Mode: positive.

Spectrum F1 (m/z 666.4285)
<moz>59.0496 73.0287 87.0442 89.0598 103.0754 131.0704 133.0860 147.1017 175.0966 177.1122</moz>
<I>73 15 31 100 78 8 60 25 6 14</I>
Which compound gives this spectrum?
Tentatively COCCOCCOCCOCCOCCOCCOCCOCCOCCOCCOCCOCCOCCOCCO (C29H60O15, [M+NH4]+). Class: Organooxygen compounds. (p = 0.70). RT = 205 s.
Chance of each structure for C29H60O15 [M+NH4]+: COCCOCCOCCOCCOCCOCCOCCOCCOCCOCCOCCOCCOCCOCCO 70%; other 30%
Peak assignments: 59.0496 C3H7O+; 73.0287 C3H5O2+; 87.0442 C4H7O2+; 89.0598 C4H9O2+; 103.0754 C5H11O2+; 131.0704 C6H11O3+; 147.1017 C7H15O3+; 175.0966 C8H15O4+; 177.1122 C8H17O4+

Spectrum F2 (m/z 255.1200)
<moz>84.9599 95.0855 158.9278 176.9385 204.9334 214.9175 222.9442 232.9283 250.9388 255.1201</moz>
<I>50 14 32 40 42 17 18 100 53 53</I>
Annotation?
Reads as inorganic or metal-containing ion. (p = 0.80). RT = 207 s

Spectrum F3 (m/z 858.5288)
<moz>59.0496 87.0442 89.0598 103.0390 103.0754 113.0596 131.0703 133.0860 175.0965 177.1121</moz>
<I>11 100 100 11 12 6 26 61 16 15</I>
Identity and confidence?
Best ion formula, uncertain: C37H80NO20+. (p = 0.69). RT = 207 s.
Peak assignments: 59.0496 C3H7O+; 87.0442 C4H7O2+; 89.0598 C4H9O2+; 103.0390 C4H7O3+; 103.0754 C5H11O2+; 113.0596 C6H9O2+; 131.0703 C6H11O3+; 175.0965 C8H15O4+; 177.1121 C8H17O4+

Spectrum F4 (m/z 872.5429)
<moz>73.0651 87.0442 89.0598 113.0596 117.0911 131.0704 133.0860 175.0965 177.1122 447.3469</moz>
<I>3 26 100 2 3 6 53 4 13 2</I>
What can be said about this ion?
[M+NH4]+ of C38H78O20, probably OCCOCCOCCOCCOCCOCCOCCOCCOCCOCCOCCOCCOCCOCCOCCOCCOCCOCCOCCO. (p = 0.73). RT = 208 s.
Chance of each structure for C38H78O20 [M+NH4]+: OCCOCCOCCOCCOCCOCCOCCOCCOCCOCCOCCOCCOCCOCCOCCOCCOCCOCCOCCO 73%; other 27%
Peak assignments: 87.0442 C4H7O2+; 89.0598 C4H9O2+; 131.0704 C6H11O3+; 177.1122 C8H17O4+

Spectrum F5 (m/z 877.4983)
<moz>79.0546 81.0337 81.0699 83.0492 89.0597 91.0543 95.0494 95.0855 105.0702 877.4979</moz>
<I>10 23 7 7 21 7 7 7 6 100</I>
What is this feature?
Tentatively OCCOCCOCCOCCOCCOCCOCCOCCOCCOCCOCCOCCOCCOCCOCCOCCOCCOCCOCCO (C38H78O20, [M+Na]+). Another ion of the same compound would help confirm this. (p = 0.68). RT = 208 s.
Peak assignments: 79.0546 C6H7+; 81.0337 C5H5O+; 81.0699 C6H9+; 83.0492 C5H7O+; 89.0597 C4H9O2+; 91.0543 C7H7+; 95.0494 C6H7O+; 95.0855 C7H11+; 105.0702 C8H9+; 877.4979 precursor

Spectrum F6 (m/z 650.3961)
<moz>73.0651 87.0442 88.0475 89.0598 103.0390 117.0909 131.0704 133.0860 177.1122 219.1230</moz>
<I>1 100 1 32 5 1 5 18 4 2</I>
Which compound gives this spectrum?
[M+NH4]+ of C28H56O15, probably CC(=O)OCCOCCOCCOCCOCCOCCOCCOCCOCCOCCOCCOCCOCCO. Class: Carboxylic acids and derivatives. (p = 0.75). RT = 208 s.
Chance of each structure for C28H56O15 [M+NH4]+: CC(=O)OCCOCCOCCOCCOCCOCCOCCOCCOCCOCCOCCOCCOCCO 75%; other 25%
Peak assignments: 87.0442 C4H7O2+; 89.0598 C4H9O2+; 103.0390 C4H7O3+; 131.0704 C6H11O3+

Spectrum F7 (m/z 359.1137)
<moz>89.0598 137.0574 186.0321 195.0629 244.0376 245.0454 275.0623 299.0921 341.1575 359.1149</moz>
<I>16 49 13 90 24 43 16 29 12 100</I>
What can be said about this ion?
Best ion formula, uncertain: C16H23O7S+. A better scan would help confirm this. RT = 209 s

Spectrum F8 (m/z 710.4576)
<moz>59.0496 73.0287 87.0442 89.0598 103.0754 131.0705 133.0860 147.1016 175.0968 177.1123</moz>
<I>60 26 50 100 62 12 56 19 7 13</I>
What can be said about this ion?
C31H68NO16+; most likely C31H64O16 as [M+NH4]+. No structure assigned. (p = 0.79). RT = 209 s.
Chance of each structure for C31H64O16 [M+NH4]+: COCCOCCOCCOCCOCCOCCOCCOCCOCCOCCOCCOCCOCCOCCOCCO 15%; OCCOCCOCCOCCOCCOCCOCCCOCCOCCOCCOCCOCCOCCOCCOCCO (in silico) 3%; CC(COCCOCCOCCOCCOCCOCCOCCO)OCCOCCOCCOCCOCCOCCOCCO (in silico) 3%; OCCOCCOCCOCCOCCOCCOCCOCCCOCCOCCOCCOCCOCCOCCOCCO (in silico) 3%; other 76%
Peak assignments: 59.0496 C3H7O+; 73.0287 C3H5O2+; 87.0442 C4H7O2+; 89.0598 C4H9O2+; 103.0754 C5H11O2+; 131.0705 C6H11O3+; 147.1016 C7H15O3+; 175.0968 C8H15O4+; 177.1123 C8H17O4+

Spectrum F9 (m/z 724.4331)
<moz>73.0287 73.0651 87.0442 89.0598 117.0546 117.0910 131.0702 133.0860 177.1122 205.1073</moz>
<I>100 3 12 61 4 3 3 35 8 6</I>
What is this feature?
C31H66NO17+; most likely C31H62O17 as [M+NH4]+. No structure assigned. (p = 0.82). RT = 210 s.
Chance of each structure for C31H62O17 [M+NH4]+: O=C(O)CCOCCOCCOCCOCCOCCOCCOCCOCCOCCOCCOCCOCCOCCOCCO 15%; O=COCCOCCOCCOCCOCCOCCOCCOCCOCCOCCOCCOCCOCCOCCOCCO (in silico) 10%; COC(=O)COCCOCCOCCOCCOCCOCCOCCOCCOCCOCCOCCOCCOCCOCCO 8%; other 67%
Peak assignments: 73.0287 C3H5O2+; 87.0442 C4H7O2+; 89.0598 C4H9O2+; 177.1122 C8H17O4+; 205.1073 C9H17O5+

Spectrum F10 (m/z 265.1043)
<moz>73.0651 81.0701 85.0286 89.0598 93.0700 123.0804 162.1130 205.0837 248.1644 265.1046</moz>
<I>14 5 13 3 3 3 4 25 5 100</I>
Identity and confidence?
Best ion formula, uncertain: C12H18NaO5+. (p = 0.51). RT = 210 s.
Peak assignments: 73.0651 C4H9O+; 81.0701 C6H9+; 85.0286 C4H5O2+; 89.0598 C4H9O2+; 93.0700 C7H9+; 123.0804 C8H11O+; 205.0837 C10H14NaO3+; 265.1046 precursor

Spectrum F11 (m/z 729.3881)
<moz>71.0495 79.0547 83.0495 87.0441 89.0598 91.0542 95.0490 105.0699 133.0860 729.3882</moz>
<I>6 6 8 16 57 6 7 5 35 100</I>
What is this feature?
C31H62NaO17+; most likely C31H62O17 as [M+Na]+. No structure assigned. Another ion of the same compound would help confirm this. (p = 0.77). RT = 210 s.
Peak assignments: 71.0495 C4H7O+; 79.0547 C6H7+; 83.0495 C5H7O+; 87.0441 C4H7O2+; 89.0598 C4H9O2+; 91.0542 C7H7+; 95.0490 C6H7O+; 105.0699 C8H9+; 729.3882 precursor

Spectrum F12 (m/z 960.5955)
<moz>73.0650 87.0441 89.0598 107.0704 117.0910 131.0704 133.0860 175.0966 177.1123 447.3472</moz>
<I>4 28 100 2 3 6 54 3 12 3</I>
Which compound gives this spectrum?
[M+NH4]+ of C42H86O22, probably OCCOCCOCCOCCOCCOCCOCCOCCOCCOCCOCCOCCOCCOCCOCCOCCOCCOCCOCCOCCOCCO. (p = 0.77). RT = 214 s.
Chance of each structure for C42H86O22 [M+NH4]+: OCCOCCOCCOCCOCCOCCOCCOCCOCCOCCOCCOCCOCCOCCOCCOCCOCCOCCOCCOCCOCCO 77%; other 23%
Peak assignments: 87.0441 C4H7O2+; 89.0598 C4H9O2+; 131.0704 C6H11O3+; 177.1123 C8H17O4+

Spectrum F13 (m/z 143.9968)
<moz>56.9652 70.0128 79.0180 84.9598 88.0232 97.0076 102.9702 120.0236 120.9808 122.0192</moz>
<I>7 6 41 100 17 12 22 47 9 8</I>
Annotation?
Reads as inorganic or metal-containing ion. A better scan would help confirm this. (p = 0.78). RT = 220 s

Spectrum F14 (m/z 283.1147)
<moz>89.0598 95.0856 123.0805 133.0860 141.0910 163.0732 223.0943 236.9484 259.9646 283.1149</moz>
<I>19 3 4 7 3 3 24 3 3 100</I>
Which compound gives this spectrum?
C12H20NaO6+; most likely C12H20O6 as [M+Na]+. No structure assigned. (p = 0.87). RT = 224 s.
Peak assignments: 89.0598 C4H9O2+; 95.0856 C7H11+; 123.0805 C8H11O+; 141.0910 C8H13O2+; 163.0732 C8H12NaO2+; 223.0943 C10H16NaO4+; 283.1149 precursor

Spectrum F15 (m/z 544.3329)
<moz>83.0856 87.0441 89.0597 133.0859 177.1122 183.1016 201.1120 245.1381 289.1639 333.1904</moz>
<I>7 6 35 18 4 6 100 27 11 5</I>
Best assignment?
Tentatively O=C(CCCCCCC(=O)OCCOCCOCCOCCO)OCCOCCOCCOCCO (C24H46O12, [M+NH4]+). Class: Fatty Acyls. (p = 0.62). RT = 226 s.
Chance of each structure for C24H46O12 [M+NH4]+: O=C(CCCCCCC(=O)OCCOCCOCCOCCO)OCCOCCOCCOCCO 62%; other 38%
Peak assignments: 83.0856 C6H11+; 87.0441 C4H7O2+; 89.0597 C4H9O2+; 177.1122 C8H17O4+; 183.1016 C10H15O3+; 201.1120 C10H17O4+; 245.1381 C12H21O5+; 289.1639 C14H25O6+

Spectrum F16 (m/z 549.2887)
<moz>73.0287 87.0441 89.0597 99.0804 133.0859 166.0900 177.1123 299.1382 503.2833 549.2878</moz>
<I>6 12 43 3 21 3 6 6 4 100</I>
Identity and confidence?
Low-mass fragments fit 99.0804 C6H11O+, 89.0597 C4H9O2+, 87.0441 C4H7O2+, 73.0287 C3H5O2+. Often a marker: 89.0597 (polyethylene glycol unit); isomers are possible. RT = 227 s

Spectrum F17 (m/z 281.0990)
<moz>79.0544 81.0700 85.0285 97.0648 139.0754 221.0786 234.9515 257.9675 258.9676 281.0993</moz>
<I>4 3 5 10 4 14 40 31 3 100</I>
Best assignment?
C12H18NaO6+; most likely C12H18O6 as [M+Na]+. No structure assigned. RT = 233 s

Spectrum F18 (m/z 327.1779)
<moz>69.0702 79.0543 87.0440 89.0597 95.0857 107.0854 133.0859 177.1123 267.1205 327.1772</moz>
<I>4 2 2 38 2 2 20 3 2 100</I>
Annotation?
C15H28NaO6+; most likely C15H28O6 as [M+Na]+. No structure assigned. A better scan would help confirm this. (p = 0.74). RT = 237 s.
Peak assignments: 69.0702 C5H9+; 87.0440 C4H7O2+; 89.0597 C4H9O2+; 95.0857 C7H11+; 107.0854 C8H11+; 177.1123 C8H17O4+; 267.1205 C12H20NaO5+; 327.1772 precursor

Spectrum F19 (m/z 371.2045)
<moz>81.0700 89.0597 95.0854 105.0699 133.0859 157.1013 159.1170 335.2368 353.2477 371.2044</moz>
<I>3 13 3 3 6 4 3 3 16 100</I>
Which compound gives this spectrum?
Low-mass fragments fit 159.1170 C12H15+, 157.1013 C12H13+, 105.0699 C8H9+, 95.0854 C7H11+, 89.0597 C4H9O2+, 81.0700 C6H9+. Often a marker: 89.0597 (polyethylene glycol unit); isomers are possible. RT = 240 s

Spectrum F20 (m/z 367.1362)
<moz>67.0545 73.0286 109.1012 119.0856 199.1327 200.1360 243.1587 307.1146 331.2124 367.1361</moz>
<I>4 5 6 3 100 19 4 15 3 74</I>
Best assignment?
C16H24NaO8+; most likely C16H24O8 as [M+Na]+. No structure assigned. (p = 0.76). RT = 241 s.
Peak assignments: 73.0286 C3H5O2+; 109.1012 C8H13+; 199.1327 C11H19O3+; 307.1146 C14H20NaO6+; 367.1361 precursor

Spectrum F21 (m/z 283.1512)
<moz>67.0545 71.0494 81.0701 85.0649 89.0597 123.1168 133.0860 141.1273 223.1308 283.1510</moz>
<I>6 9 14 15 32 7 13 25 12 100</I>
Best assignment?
Best ion formula, uncertain: C13H24NaO5+. (p = 0.83). RT = 244 s.
Peak assignments: 67.0545 C5H7+; 71.0494 C4H7O+; 81.0701 C6H9+; 85.0649 C5H9O+; 89.0597 C4H9O2+; 123.1168 C9H15+; 141.1273 C9H17O+; 223.1308 C11H20NaO3+; 283.1510 precursor

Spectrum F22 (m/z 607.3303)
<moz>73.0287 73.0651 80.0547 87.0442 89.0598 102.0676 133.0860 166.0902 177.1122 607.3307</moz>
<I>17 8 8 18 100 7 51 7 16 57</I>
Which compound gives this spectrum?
Best ion formula, uncertain: C29H51O13+. A better scan would help confirm this. (p = 0.81). RT = 247 s.
Chance of each structure for C29H50O13 [M+H]+: O=Cc1ccc(OCCOCCOCCOCCOCCOCCOCCOCCOCCOCCOCCO)cc1 15%; other 85%
Peak assignments: 73.0287 C3H5O2+; 73.0651 C4H9O+; 87.0442 C4H7O2+; 89.0598 C4H9O2+; 177.1122 C8H17O4+; 607.3307 precursor

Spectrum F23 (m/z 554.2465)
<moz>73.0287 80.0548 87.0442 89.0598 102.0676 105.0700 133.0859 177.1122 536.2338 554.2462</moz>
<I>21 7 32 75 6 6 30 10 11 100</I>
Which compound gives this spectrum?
Tentative formulas, best first: C23H40NO14+, score 0.60. Assuming C23H40NO14+: assigned ions: 536.2338 C23H38NO13+, 177.1122 C8H17O4+, 105.0700 C8H9+, 89.0598 C4H9O2+, 87.0442 C4H7O2+, 73.0287 C3H5O2+. RT = 247 s

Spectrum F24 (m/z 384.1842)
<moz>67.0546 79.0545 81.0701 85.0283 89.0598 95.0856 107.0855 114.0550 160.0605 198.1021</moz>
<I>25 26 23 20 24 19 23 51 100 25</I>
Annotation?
Best ion formula, uncertain: C19H30NO5S+. A better scan would help confirm this. (p = 0.74). RT = 249 s.
Peak assignments: 67.0546 C5H7+; 79.0545 C6H7+; 81.0701 C6H9+; 85.0283 C4H5O2+; 95.0856 C7H11+; 107.0855 C8H11+; 114.0550 C5H8NO2+; 160.0605 C6H10NO4+

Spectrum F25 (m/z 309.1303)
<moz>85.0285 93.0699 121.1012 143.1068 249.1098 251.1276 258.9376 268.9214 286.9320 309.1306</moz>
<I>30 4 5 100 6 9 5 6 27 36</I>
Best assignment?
C14H22NaO6+; most likely C14H22O6 as [M+Na]+. No structure assigned. (p = 0.76). RT = 250 s.
Peak assignments: 85.0285 C4H5O2+; 93.0699 C7H9+; 121.1012 C9H13+; 143.1068 C8H15O2+; 249.1098 C12H18NaO4+; 251.1276 C14H19O4+; 309.1306 precursor

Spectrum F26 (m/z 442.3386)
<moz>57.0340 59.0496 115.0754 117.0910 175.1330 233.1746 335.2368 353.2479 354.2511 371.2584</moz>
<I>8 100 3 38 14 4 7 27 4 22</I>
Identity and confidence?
Best ion formula, uncertain: C21H48NO8+. Another ion of the same compound would help confirm this. (p = 0.64). RT = 252 s.
Peak assignments: 57.0340 C3H5O+; 59.0496 C3H7O+; 117.0910 C6H13O2+; 175.1330 C9H19O3+; 233.1746 C12H25O4+

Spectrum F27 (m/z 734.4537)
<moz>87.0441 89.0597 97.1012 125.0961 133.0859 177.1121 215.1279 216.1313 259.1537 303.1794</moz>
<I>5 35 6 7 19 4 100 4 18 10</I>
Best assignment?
C33H68NO16+; most likely C33H64O16 as [M+NH4]+. No structure assigned. (p = 0.86). RT = 253 s.
Peak assignments: 87.0441 C4H7O2+; 89.0597 C4H9O2+; 97.1012 C7H13+; 125.0961 C8H13O+; 177.1121 C8H17O4+; 215.1279 C11H19O4+; 259.1537 C13H23O5+; 303.1794 C15H27O6+

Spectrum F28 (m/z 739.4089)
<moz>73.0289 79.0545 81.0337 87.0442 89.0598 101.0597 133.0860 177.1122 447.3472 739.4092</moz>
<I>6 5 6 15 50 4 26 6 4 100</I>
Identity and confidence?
C33H64NaO16+; most likely C33H64O16 as [M+Na]+. No structure assigned. Another ion of the same compound would help confirm this. (p = 0.83). RT = 253 s.
Peak assignments: 73.0289 C3H5O2+; 79.0545 C6H7+; 81.0337 C5H5O+; 87.0442 C4H7O2+; 89.0598 C4H9O2+; 101.0597 C5H9O2+; 177.1122 C8H17O4+; 739.4092 precursor

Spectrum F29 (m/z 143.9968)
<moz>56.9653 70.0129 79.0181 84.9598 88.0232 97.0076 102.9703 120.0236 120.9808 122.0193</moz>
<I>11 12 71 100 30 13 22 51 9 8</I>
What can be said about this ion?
Reads as inorganic or metal-containing ion. A better scan would help confirm this. (p = 0.78). RT = 255 s

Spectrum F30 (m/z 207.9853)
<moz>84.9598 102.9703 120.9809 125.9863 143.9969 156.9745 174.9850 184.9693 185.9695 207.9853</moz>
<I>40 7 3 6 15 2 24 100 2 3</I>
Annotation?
Reads as inorganic or metal-containing ion. (p = 0.80). RT = 255 s

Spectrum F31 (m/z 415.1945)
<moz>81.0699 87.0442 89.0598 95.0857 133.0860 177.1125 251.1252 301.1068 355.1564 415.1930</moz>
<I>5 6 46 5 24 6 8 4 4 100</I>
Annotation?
Tentative formulas, best first: C20H31O9+, score 0.13. Low-mass fragments fit 95.0857 C7H11+, 89.0598 C4H9O2+, 87.0442 C4H7O2+, 81.0699 C6H9+. Often a marker: 89.0598 (polyethylene glycol unit); isomers are possible. RT = 255 s

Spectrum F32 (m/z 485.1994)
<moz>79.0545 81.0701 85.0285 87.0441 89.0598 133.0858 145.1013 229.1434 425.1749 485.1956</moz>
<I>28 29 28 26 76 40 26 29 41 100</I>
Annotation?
Tentative formulas, best first: C18H33N2O13+, score 0.15. Low-mass fragments fit 145.1013 C11H13+, 89.0598 C4H9O2+, 87.0441 C4H7O2+, 85.0285 C4H5O2+, 81.0701 C6H9+, 79.0545 C6H7+. Often a marker: 89.0598 (polyethylene glycol unit); isomers are possible. RT = 256 s

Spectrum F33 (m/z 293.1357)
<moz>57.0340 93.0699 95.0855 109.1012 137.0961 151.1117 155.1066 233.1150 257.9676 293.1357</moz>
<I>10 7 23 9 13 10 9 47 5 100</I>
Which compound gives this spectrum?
Best ion formula, uncertain: C14H22NaO5+. (p = 0.55). RT = 256 s.
Peak assignments: 57.0340 C3H5O+; 93.0699 C7H9+; 95.0855 C7H11+; 109.1012 C8H13+; 137.0961 C9H13O+; 151.1117 C10H15O+; 155.1066 C9H15O2+; 233.1150 C12H18NaO3+; 293.1357 precursor

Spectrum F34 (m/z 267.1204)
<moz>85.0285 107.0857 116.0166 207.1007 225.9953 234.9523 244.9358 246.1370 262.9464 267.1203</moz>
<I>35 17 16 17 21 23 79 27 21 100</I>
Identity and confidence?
Best ion formula, uncertain: C12H20NaO5+. A better scan would help confirm this. RT = 257 s

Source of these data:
Organism or sample type: Homo sapiens
MS platform: Q Exactive
Study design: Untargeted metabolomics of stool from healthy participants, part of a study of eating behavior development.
Material: stool
Clinical group: healthy
Extract: ethanol-water (9:1)
Method: C18 RP-UHPLC, Q Exactive, positive mode
Study: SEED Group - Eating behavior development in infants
Tags: Metabolomics
Accession: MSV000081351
